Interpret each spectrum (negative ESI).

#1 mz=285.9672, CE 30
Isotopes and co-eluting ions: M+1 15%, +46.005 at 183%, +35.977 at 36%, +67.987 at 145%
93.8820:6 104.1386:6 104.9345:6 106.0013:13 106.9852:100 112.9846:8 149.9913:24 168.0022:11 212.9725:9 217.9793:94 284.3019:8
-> Likely inorganic or metal-containing ion. Eluted at 19.1 min.

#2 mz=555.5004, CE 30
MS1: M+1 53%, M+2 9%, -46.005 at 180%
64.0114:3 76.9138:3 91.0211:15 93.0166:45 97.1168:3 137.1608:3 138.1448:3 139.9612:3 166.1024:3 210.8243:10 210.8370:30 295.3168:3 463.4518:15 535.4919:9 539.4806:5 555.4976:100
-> Tentative composition C34H67O5-. Another ion of the same compound would help confirm this. Eluted at 19.2 min.

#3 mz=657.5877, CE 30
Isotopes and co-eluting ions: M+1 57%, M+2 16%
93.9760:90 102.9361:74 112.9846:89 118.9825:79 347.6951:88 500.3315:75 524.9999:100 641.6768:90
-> Likely inorganic or metal-containing ion. Eluted at 19.2 min.

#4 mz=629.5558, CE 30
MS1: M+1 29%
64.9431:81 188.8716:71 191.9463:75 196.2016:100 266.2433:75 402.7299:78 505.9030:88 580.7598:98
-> Likely inorganic or metal-containing ion. Eluted at 19.1 min.

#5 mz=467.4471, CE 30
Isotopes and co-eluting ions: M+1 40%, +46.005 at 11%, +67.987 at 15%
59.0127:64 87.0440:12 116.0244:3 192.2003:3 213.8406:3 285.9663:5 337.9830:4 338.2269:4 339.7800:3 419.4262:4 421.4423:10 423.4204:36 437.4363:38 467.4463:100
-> Ion formula C30H59O3-; adduct and structure open. Eluted at 19.1 min.

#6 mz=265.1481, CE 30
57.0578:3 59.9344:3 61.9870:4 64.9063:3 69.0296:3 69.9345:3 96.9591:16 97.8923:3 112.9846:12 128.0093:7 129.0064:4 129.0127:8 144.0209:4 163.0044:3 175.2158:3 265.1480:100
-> Ion formula C12H25O4S-; adduct and structure open. Eluted at 19.2 min.

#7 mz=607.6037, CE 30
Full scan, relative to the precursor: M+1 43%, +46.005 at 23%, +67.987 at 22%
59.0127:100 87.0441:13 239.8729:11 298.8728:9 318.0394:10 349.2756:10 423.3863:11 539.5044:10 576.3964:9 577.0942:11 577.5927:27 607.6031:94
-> Tentative composition C40H79O3-. This scan alone may not settle the call. Eluted at 19.1 min.

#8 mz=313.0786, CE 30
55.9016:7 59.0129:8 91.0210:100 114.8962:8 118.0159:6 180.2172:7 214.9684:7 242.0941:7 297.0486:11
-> Tentative formulas, best first: C12H14FN4O3S- (40% of fragment height). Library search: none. The spectrum may be mixed. Eluted at 19.1 min.

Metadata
Instrument: Thermo Q Exactive HF-X Orbitrap
Method: reversed phase C30, polarity switching
Run type: pooled QC
This injection: sec fraction: QC Pool; sample source: Plasma VLDL Fraction; chromatography: Reversed phase; Thermo Accucore C30 (150 x 2.1 mm, 2.6 µm)
Title: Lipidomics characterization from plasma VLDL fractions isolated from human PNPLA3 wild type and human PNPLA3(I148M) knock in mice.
